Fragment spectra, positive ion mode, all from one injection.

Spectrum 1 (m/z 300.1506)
1. 67.055=12 "C5H7+"
2. 71.050=11 "C4H7O+"
3. 81.071=43 "C6H9+"
4. 95.086=33 "C7H11+"
5. 102.092=21
6. 118.067=9
7. 137.134=28 "C10H17+"
8. 155.144=10 "C10H19O+"
9. 164.072=15 "C9H10NO2+"
10. 265.113=100 "C11H21O5S+ loss of H2O + NH3"
Annotation: Ion formula probably C11H26NO6S+. This scan alone may not settle the call. Retention time: 230 s.

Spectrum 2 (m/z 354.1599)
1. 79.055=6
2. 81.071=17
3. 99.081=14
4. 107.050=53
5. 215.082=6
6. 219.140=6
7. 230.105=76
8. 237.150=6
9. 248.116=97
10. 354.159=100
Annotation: Tentative formulas, best first: C17H24NO7+ (score 0.13, explains 97%). Retention time: 230 s.

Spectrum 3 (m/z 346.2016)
1. 72.081=93 "C4H10N+"
2. 86.097=37 "C5H12N+"
3. 88.040=9 "C3H6NO2+"
4. 127.088=19 "C6H11N2O+"
5. 132.103=13 "C6H14NO2+"
6. 142.088=22 "C7H12NO2+"
7. 169.098=11 "C8H13N2O2+"
8. 187.109=100 "C8H15N2O3+"
9. 201.125=22 "C9H17N2O3+"
10. 215.105=45 "C9H15N2O4+"
Annotation: C15H28N3O6+; most likely C15H27N3O6 as [M+H]+. No structure assigned. This scan alone may not settle the call. Retention time: 230 s.
Possible structures for C15H27N3O6 [M+H]+ (probability): Val-Asp-Ile, CCC(C)C(NC(=O)C(CC(=O)O)NC(=O)C(N)C(C)C)C(=O)O 0.07 | Asp-Val-Ile, CCC(C)C(NC(=O)C(NC(=O)C(N)CC(=O)O)C(C)C)C(=O)O 0.04 | Val-Asp-Leu, CC(C)CC(NC(=O)C(CC(=O)O)NC(=O)C(N)C(C)C)C(=O)O 0.03 | Val-Ile-Asp, CCC(C)C(NC(=O)C(N)C(C)C)C(=O)NC(CC(=O)O)C(=O)O 0.03 | something else 0.83

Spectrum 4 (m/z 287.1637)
1. 61.040=11
2. 69.070=7 "C5H9+"
3. 79.055=8 "C6H7+"
4. 81.071=8 "C6H9+"
5. 85.040=100 "C3H5N2O+"
6. 97.029=7 "C5H5O2+"
7. 139.113=9 "C9H15O+"
8. 251.140=12 "C13H19N2O3+ loss of 2 H2O"
9. 269.152=10 "C13H21N2O4+ loss of H2O"
10. 287.162=82 "C13H23N2O5+ precursor"
Annotation: C13H23N2O5+; most likely C13H22N2O5 as [M+H]+. No structure assigned. This scan alone may not settle the call. Retention time: 233 s.
Possible structures for C13H22N2O5 [M+H]+ (probability): O=C(O)CCCCCCCC(C(=O)O)C1CNC(=O)N1 (in silico) 0.11 | something else 0.89

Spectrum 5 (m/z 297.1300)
1. 56.050=59 "C3H6N+"
2. 61.011=31 "C2H5S+"
3. 85.040=8 "C3H5N2O+"
4. 91.055=3
5. 95.050=4
6. 104.054=100 "C4H10NS+"
7. 120.082=23 "C8H10N+"
8. 123.080=4
9. 166.088=12 "C9H12NO2+"
10. 249.126=5 "C13H17N2O3+ loss of CH4S"
Annotation: [M+H]+ of C14H20N2O3S; probably H-Met-Phe-OH, CSCCC(N)C(=O)NC(Cc1ccccc1)C(=O)O or a near isomer. Likely class: Carboxylic acids and derivatives. This scan alone may not settle the call. Retention time: 234 s.
Possible structures for C14H20N2O3S [M+H]+ (probability): H-Met-Phe-OH, CSCCC(N)C(=O)NC(Cc1ccccc1)C(=O)O 0.86 | something else 0.14

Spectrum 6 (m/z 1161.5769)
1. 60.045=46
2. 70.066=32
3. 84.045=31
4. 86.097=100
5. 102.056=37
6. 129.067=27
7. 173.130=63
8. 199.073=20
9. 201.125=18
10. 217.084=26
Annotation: Low-mass fragments fit 102.056 C4H8NO2+, 86.097 C5H12N+, 70.066 C4H8N+, 60.045 C2H6NO+. Commonly read as 86.097 (leucine or isoleucine immonium), 70.066 (proline immonium), though other structures fit. Retention time: 234 s.

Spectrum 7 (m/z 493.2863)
1. 84.082=12 "C5H10N+"
2. 91.055=18 "C7H7+"
3. 98.097=13 "C6H12N+"
4. 112.113=14 "C7H14N+"
5. 119.050=30 "C8H7O+"
6. 120.058=33
7. 155.119=30 "C8H15N2O+"
8. 251.072=16 "C16H11O3+"
9. 265.088=32 "C17H13O3+"
10. 493.285=100 "C28H37N4O4+ precursor"
Annotation: C28H37N4O4+; most likely C28H36N4O4 as [M+H]+. No structure assigned. Retention time: 236 s.
Possible structures for C28H36N4O4 [M+H]+ (probability): O=C1C2c3cc(ccc3OC2c2ccc(O)cc2)C2CC(O)=NCCCN1CCCCNCCCN2 0.24 | O=C1CC2NCCCNCCCCN(CCCN1)C(=O)C=Cc1ccc(O)c(c1)Oc1ccc2cc1 0.20 | O=C1CC2NCCCNCCCCN(CCCN1)C(=O)C1c3c(cccc32)OC1c1ccc(O)cc1 0.06 | O=C1CC2NCCCCNCCCN(CCCN1)C(=O)C1c3cc2ccc3OC1c1ccc(O)cc1 0.03 | something else 0.47

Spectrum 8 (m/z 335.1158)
1. 93.034=31 "C6H5O+"
2. 97.066=24 "C6H9O+"
3. 107.050=20 "C7H7O+"
4. 123.045=22 "C7H7O2+"
5. 135.045=29 "C8H7O2+"
6. 137.025=100 "C7H5O3+"
7. 137.061=71 "C8H9O2+"
8. 153.056=46 "C8H9O3+"
9. 164.048=17
10. 181.051=19 "C9H9O4+"
Annotation: C17H19O7+; most likely C17H18O7 as [M+H]+. No structure assigned. Retention time: 236 s.
Possible structures for C17H18O7 [M+H]+ (probability): COc1cc(CO)ccc1OC(CO)C(=O)c1ccc(O)c(O)c1 (in silico) 0.19 | something else 0.81

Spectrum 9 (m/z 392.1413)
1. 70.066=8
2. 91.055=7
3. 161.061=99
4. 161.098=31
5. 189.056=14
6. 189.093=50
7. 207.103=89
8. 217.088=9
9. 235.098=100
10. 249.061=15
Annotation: Tentative formulas, best first: C16H26NO8S+ (score 0.25, explains 100%). Low-mass fragments fit 70.066 C4H8N+. Retention time: 237 s.

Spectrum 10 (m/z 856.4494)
1. 70.066=100 "C4H8N+"
2. 72.081=27 "C4H10N+"
3. 86.097=23 "C5H12N+"
4. 102.056=12 "C4H8NO2+"
5. 127.088=30 "C6H11N2O+"
6. 155.083=60 "C7H11N2O2+"
7. 284.126=47
8. 397.211=16
9. 496.281=10
10. 643.335=42
Annotation: C37H62N9O14+; most likely C37H61N9O14 as [M+H]+. No structure assigned. This scan alone may not settle the call. Retention time: 237 s.

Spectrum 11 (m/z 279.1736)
1. 86.097=10 "C5H12N+"
2. 103.055=5 "C8H7+"
3. 108.045=3
4. 120.082=100 "C8H10N+"
5. 149.025=19 "C8H5O3+"
6. 201.048=11
7. 204.046=4
8. 219.059=14
9. 233.167=4 "C14H21N2O+ loss of CH2O2"
10. 279.172=6 "C15H23N2O3+ precursor"
Annotation: Tentatively H-Ile-Phe, CCC(C)C(N)C(=O)NC(Cc1ccccc1)C(=O)O or a related isomer (C15H22N2O3, [M+H]+). This scan alone may not settle the call. Retention time: 237 s.
Possible structures for C15H22N2O3 [M+H]+ (probability): H-Ile-Phe, CCC(C)C(N)C(=O)NC(Cc1ccccc1)C(=O)O 0.22 | H-Leu-Phe-OH, CC(C)CC(N)C(=O)NC(Cc1ccccc1)C(=O)O 0.14 | something else 0.64

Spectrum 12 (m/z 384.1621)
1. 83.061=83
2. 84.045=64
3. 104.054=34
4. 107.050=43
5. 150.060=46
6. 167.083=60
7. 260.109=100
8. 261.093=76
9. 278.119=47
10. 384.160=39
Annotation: Tentative formulas, best first: C17H26N3O5S+ (score 0.31, explains 100%). Retention time: 238 s.

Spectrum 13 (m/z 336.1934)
1. 55.055=7 "C4H7+"
2. 72.081=100 "C4H10N+"
3. 81.071=5 "C6H9+"
4. 101.061=7 "C5H9O2+"
5. 120.082=29 "C8H10N+"
6. 143.119=62 "C7H15N2O+"
7. 159.093=6 "C10H11N2+"
8. 166.088=29 "C9H12NO2+"
9. 171.114=41 "C8H15N2O2+"
10. 237.125=6 "C12H17N2O3+ loss of C5H9NO"
Annotation: Tentatively Ala-Val-Phe, CC(N)C(=O)NC(C(=O)NC(Cc1ccccc1)C(=O)O)C(C)C or a related isomer (C17H25N3O4, [M+H]+). Likely class: Polypeptides. Retention time: 238 s.
Possible structures for C17H25N3O4 [M+H]+ (probability): Ala-Val-Phe, CC(N)C(=O)NC(C(=O)NC(Cc1ccccc1)C(=O)O)C(C)C 0.25 | Val-Ala-Phe, CC(NC(=O)C(N)C(C)C)C(=O)NC(Cc1ccccc1)C(=O)O 0.07 | something else 0.68

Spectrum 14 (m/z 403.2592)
1. 72.081=12 "C4H10N+"
2. 74.061=30 "C3H8NO+"
3. 86.097=100 "C5H12N+"
4. 132.103=14 "C6H14NO2+"
5. 159.078=10 "C6H11N2O3+"
6. 173.130=10 "C8H17N2O2+"
7. 187.145=14 "C9H19N2O2+"
8. 189.125=14 "C8H17N2O3+"
9. 215.141=28 "C10H19N2O3+"
10. 290.173=9 "C12H24N3O5+"
Annotation: C18H35N4O6+; most likely C18H34N4O6 as [M+H]+. No structure assigned. This scan alone may not settle the call. Retention time: 238 s.

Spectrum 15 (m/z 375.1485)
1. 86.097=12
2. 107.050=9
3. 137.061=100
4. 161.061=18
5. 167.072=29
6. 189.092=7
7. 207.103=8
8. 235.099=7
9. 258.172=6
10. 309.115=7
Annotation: Tentative formulas, best first: C19H24N2O4P+ (score 0.12, explains 100%). Low-mass fragments fit 86.097 C5H12N+. Retention time: 238 s.

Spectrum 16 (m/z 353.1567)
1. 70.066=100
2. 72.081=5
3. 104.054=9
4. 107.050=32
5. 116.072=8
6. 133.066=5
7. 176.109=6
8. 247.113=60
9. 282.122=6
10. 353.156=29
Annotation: Low-mass fragments fit 116.072 C5H10NO2+, 72.081 C4H10N+, 70.066 C4H8N+. Commonly read as 70.066 (proline immonium), though other structures fit. Retention time: 240 s.

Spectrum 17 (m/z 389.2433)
1. 60.045=9 "C2H6NO+"
2. 86.097=100 "C5H12N+"
3. 87.056=8 "C3H7N2O+"
4. 128.108=5 "C7H14NO+"
5. 173.130=42 "C8H17N2O2+"
6. 189.125=34 "C8H17N2O3+"
7. 201.125=25 "C9H17N2O3+"
8. 269.188=3
9. 314.210=4 "C15H28N3O4+ loss of C2H5NO2"
Annotation: C17H33N4O6+; most likely C17H32N4O6 as [M+H]+. No structure assigned. Likely class: Polypeptides. Retention time: 240 s.

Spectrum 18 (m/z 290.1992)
1. 101.061=35 "C5H9O2+"
2. 109.066=42 "C7H9O+"
3. 111.045=26 "C6H7O2+"
4. 121.102=25 "C9H13+"
5. 127.077=38 "C7H11O2+"
6. 139.113=23 "C9H15O+"
7. 169.087=100
8. 185.119=22 "C10H17O3+"
9. 227.130=42 "C12H19O4+ loss of C2H9NO"
10. 273.135=20
Annotation: Ion formula probably C14H28NO5+. Retention time: 241 s.

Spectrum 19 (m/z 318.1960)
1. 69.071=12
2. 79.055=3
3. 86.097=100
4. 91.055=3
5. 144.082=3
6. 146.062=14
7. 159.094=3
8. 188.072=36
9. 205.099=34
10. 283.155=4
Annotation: Low-mass fragments fit 86.097 C5H12N+, 69.071 C5H9+. Commonly read as 86.097 (leucine or isoleucine immonium), though other structures fit. Retention time: 241 s.

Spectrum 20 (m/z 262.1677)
1. 81.071=100 "C6H9+"
2. 86.061=63
3. 87.045=65 "C4H7O2+"
4. 101.061=50 "C5H9O2+"
5. 109.066=42 "C7H9O+"
6. 123.082=48 "C8H11O+"
7. 169.088=74 "C9H13O3+ loss of C3H11NO2"
8. 209.119=40 "C12H17O3+ loss of 2 H2O + NH3"
9. 227.129=75 "C12H19O4+ loss of H2O + NH3"
10. 244.193=50
Annotation: Ion formula probably C12H24NO5+. Retention time: 242 s.

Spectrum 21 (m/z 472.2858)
1. 70.066=10 "C4H8N+"
2. 72.081=84 "C4H10N+"
3. 84.082=13 "C5H10N+"
4. 86.097=17 "C5H12N+"
5. 107.050=41 "C7H7O+"
6. 137.061=50 "C8H9O2+"
7. 205.135=14 "C12H17N2O+"
8. 206.119=49 "C12H16NO2+"
9. 236.130=32 "C13H18NO3+"
10. 472.285=100 "C26H38N3O5+ precursor"
Annotation: C26H38N3O5+; most likely C26H37N3O5 as [M+H]+. No structure assigned. Likely class: Phenols. This scan alone may not settle the call. Retention time: 242 s.
Possible structures for C26H37N3O5 [M+H]+ (probability): COc1cc(CCC(=O)NCCCN(CCCCN)C(=O)CCc2ccc(O)cc2)ccc1O (in silico) 0.11 | COc1cc(CCC(=O)N(CCCCN)CCCNC(=O)CCc2ccc(O)cc2)ccc1O (in silico) 0.04 | something else 0.85

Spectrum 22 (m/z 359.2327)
1. 69.071=11 "C5H9+"
2. 86.097=100 "C5H12N+"
3. 87.056=9 "C3H7N2O+"
4. 96.082=5 "C6H10N+"
5. 98.024=7 "C4H4NO2+"
6. 141.104=18 "C7H13N2O+"
7. 155.119=22 "C8H15N2O+"
8. 183.115=13 "C9H15N2O2+"
9. 200.141=64 "C9H18N3O2+"
10. 228.136=27 "C10H18N3O3+"
Annotation: Tentatively Leu-Asn-Ile, CCC(C)C(NC(=O)C(CC(N)=O)NC(=O)C(N)CC(C)C)C(=O)O or a related isomer (C16H30N4O5, [M+H]+). This scan alone may not settle the call. Retention time: 243 s.
Possible structures for C16H30N4O5 [M+H]+ (probability): Leu-Asn-Ile, CCC(C)C(NC(=O)C(CC(N)=O)NC(=O)C(N)CC(C)C)C(=O)O 0.14 | Ile-Asn-Ile, CCC(C)C(N)C(=O)NC(CC(N)=O)C(=O)NC(C(=O)O)C(C)CC 0.09 | Ile-Asn-Leu, CCC(C)C(N)C(=O)NC(CC(N)=O)C(=O)NC(CC(C)C)C(=O)O 0.05 | Leu-Asn-Leu, CC(C)CC(N)C(=O)NC(CC(N)=O)C(=O)NC(CC(C)C)C(=O)O 0.05 | something else 0.67

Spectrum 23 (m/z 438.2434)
1. 72.081=26 "C4H10N+"
2. 91.055=7 "C7H7+"
3. 119.050=20 "C8H7O+"
4. 147.045=100 "C9H7O2+"
5. 203.120=6 "C12H15N2O+"
6. 204.104=45 "C12H14NO2+"
7. 274.193=5 "C16H24N3O+"
8. 275.177=5 "C16H23N2O2+"
9. 292.204=28 "C16H26N3O2+"
10. 438.242=40 "C25H32N3O4+ precursor"
Annotation: [M+H]+ of C25H31N3O4; best candidate, uncertain: Dicoumaroyl Spermidine, O=C(C=Cc1ccc(O)cc1)NCCCCNCCCNC(=O)C=Cc1ccc(O)cc1. Retention time: 243 s.
Possible structures for C25H31N3O4 [M+H]+ (probability): Dicoumaroyl Spermidine, O=C(C=Cc1ccc(O)cc1)NCCCCNCCCNC(=O)C=Cc1ccc(O)cc1 0.53 | O=C1CC(c2ccc(O)cc2)NCCCN(C(=O)C=Cc2ccc(O)cc2)CCCCN1 0.09 | O=C1CC(c2ccc(O)cc2)NCCCCN(C(=O)C=Cc2ccc(O)cc2)CCCN1 (in silico) 0.03 | something else 0.35

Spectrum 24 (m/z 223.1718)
1. 67.055=24 "C5H7+"
2. 81.071=61 "C6H9+"
3. 93.071=13 "C7H9+"
4. 95.086=100 "C7H11+"
5. 107.086=38 "C8H11+"
6. 109.102=31 "C8H13+"
7. 123.118=24 "C9H15+"
8. 163.150=19 "C12H19+ loss of C2H4O2"
9. 205.160=8 "C14H21O+ loss of H2O"
10. 223.171=32 "C14H23O2+ precursor"
Annotation: C14H23O2+; most likely C14H22O2 as [M+H]+. No structure assigned. Retention time: 244 s.

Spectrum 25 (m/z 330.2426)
1. 55.055=4 "C4H7+"
2. 72.081=100 "C4H10N+"
3. 86.097=4
4. 132.103=3
5. 171.151=36 "C9H19N2O+"
6. 199.146=26 "C10H19N2O2+"
7. 231.173=5 "C11H23N2O3+ loss of C5H9NO"
8. 313.128=2
Annotation: C16H32N3O4+; most likely C16H31N3O4 as [M+H]+. No structure assigned. This scan alone may not settle the call. Retention time: 244 s.

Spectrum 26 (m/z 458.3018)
1. 55.055=7 "C4H7+"
2. 72.081=100 "C4H10N+"
3. 84.045=6 "C4H6NO+"
4. 86.097=10 "C5H12N+"
5. 117.103=18 "C5H13N2O+"
6. 194.083=5 "C10H12NO3+"
7. 211.109=10 "C10H15N2O3+"
8. 228.136=46 "C10H18N3O3+"
9. 248.024=4
10. 327.205=11
Annotation: C21H40N5O6+; most likely C21H39N5O6 as [M+H]+. No structure assigned. This scan alone may not settle the call. Retention time: 244 s.

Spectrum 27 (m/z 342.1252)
1. 70.066=26
2. 109.029=34 "C6H5O2+"
3. 161.098=17 "C11H13O+"
4. 189.093=25
5. 191.109=20
6. 207.103=26
7. 209.119=31
8. 225.114=100
9. 227.130=26
10. 307.088=88 "C12H19O7S+ loss of H2O + NH3"
Annotation: Ion formula probably C12H24NO8S+. Retention time: 247 s.

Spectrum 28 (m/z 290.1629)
1. 101.061=31 "C5H9O2+"
2. 109.066=44 "C7H9O+"
3. 111.045=24 "C6H7O2+"
4. 121.102=23 "C9H13+"
5. 123.082=22 "C8H11O+"
6. 127.077=33 "C7H11O2+"
7. 169.087=100 "C9H13O3+"
8. 185.119=19 "C10H17O3+"
9. 227.130=39 "C12H19O4+ loss of CH5NO2"
10. 273.136=29 "C13H21O6+ loss of NH3"
Annotation: C13H24NO6+; most likely C13H20O6 as [M+NH4]+. No structure assigned. This scan alone may not settle the call. Retention time: 247 s.

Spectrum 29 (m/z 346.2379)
1. 56.050=11 "C3H6N+"
2. 58.066=8 "C3H8N+"
3. 74.061=36 "C3H8NO+"
4. 84.045=9 "C4H6NO+"
5. 86.097=98 "C5H12N+"
6. 101.072=22 "C4H9N2O+"
7. 142.124=16 "C8H16NO+"
8. 187.146=100 "C9H19N2O2+"
9. 215.141=56 "C10H19N2O3+"
10. 233.151=13 "C10H21N2O4+"
Annotation: Tentatively Thr-Leu-Ile, CCC(C)C(NC(=O)C(CC(C)C)NC(=O)C(N)C(C)O)C(=O)O or a related isomer (C16H31N3O5, [M+H]+). Likely class: Polypeptides. Retention time: 248 s.
Possible structures for C16H31N3O5 [M+H]+ (probability): Thr-Ile-Ile, CCC(C)C(NC(=O)C(NC(=O)C(N)C(C)O)C(C)CC)C(=O)O 0.13 | Thr-Ile-Leu, CCC(C)C(NC(=O)C(N)C(C)O)C(=O)NC(CC(C)C)C(=O)O 0.07 | Thr-Leu-Ile, CCC(C)C(NC(=O)C(CC(C)C)NC(=O)C(N)C(C)O)C(=O)O 0.05 | something else 0.75

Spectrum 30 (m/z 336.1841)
1. 86.097=23
2. 105.071=8 "C8H9+"
3. 107.050=12 "C7H7O+"
4. 131.050=12 "C9H7O+"
5. 133.066=77 "C9H9O+"
6. 145.066=24 "C10H9O+"
7. 171.082=15 "C12H11O+"
8. 237.093=6 "C16H13O2+ loss of C2H13NO3"
9. 265.125=100 "C18H17O2+ loss of H9NO3"
10. 283.135=7 "C18H19O3+ loss of 2 H2O + NH3"
Annotation: Ion formula C18H26NO5+; adduct and structure open. This scan alone may not settle the call. Retention time: 248 s.

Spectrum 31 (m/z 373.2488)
1. 83.061=17 "C4H7N2+"
2. 84.045=18 "C4H6NO+"
3. 84.082=13 "C5H10N+"
4. 86.097=100 "C5H12N+"
5. 132.103=21 "C6H14NO2+"
6. 157.135=18 "C8H17N2O+"
7. 196.146=14
8. 197.131=11 "C10H17N2O2+"
9. 242.152=13
10. 355.235=12
Annotation: Ion formula probably C22H33N2O3+. Retention time: 248 s.

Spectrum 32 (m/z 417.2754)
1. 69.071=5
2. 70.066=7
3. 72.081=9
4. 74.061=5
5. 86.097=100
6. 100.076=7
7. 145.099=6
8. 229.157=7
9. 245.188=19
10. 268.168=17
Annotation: Low-mass fragments fit 86.097 C5H12N+, 74.061 C3H8NO+, 72.081 C4H10N+, 70.066 C4H8N+. Commonly read as 86.097 (leucine or isoleucine immonium), though other structures fit. Retention time: 249 s.

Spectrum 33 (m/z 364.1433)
1. 55.055=9 "C4H7+"
2. 72.081=100 "C4H10N+"
3. 120.082=6 "C8H10N+"
4. 152.058=5 "C4H10NO5+"
5. 152.072=4 "C8H10NO2+"
6. 166.088=7 "C9H12NO2+"
7. 171.151=33
8. 199.146=27
9. 311.092=4
10. 364.145=4 "C15H26NO7S+ precursor"
Annotation: C15H26NO7S+; most likely C15H25NO7S as [M+H]+. No structure assigned. This scan alone may not settle the call. Retention time: 249 s.
Possible structures for C15H25NO7S [M+H]+ (probability): NC(CSC(CC(=O)CCCCCCCC(=O)O)C(=O)O)C(=O)O (in silico) 0.12 | something else 0.88

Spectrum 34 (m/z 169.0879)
1. 69.034=9 "C4H5O+"
2. 79.055=15 "C6H7+ loss of C3H6O3"
3. 81.071=56 "C6H9+ loss of C3H4O3"
4. 85.066=5 "C5H9O+ loss of C4H4O2"
5. 109.066=100 "C7H9O+ loss of C2H4O2"
6. 111.045=31 "C6H7O2+ loss of C3H6O"
7. 111.081=9 "C7H11O+ loss of C2H2O2"
8. 123.082=39 "C8H11O+ loss of CH2O2"
9. 127.076=13 "C7H11O2+ loss of C2H2O"
10. 169.088=14 "C9H13O3+ precursor"
Annotation: Ion formula C9H13O3+; adduct and structure open. This scan alone may not settle the call. Retention time: 251 s.

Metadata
Organism or sample type: Mus musculus
Acquired on: Q Exactive
Dataset: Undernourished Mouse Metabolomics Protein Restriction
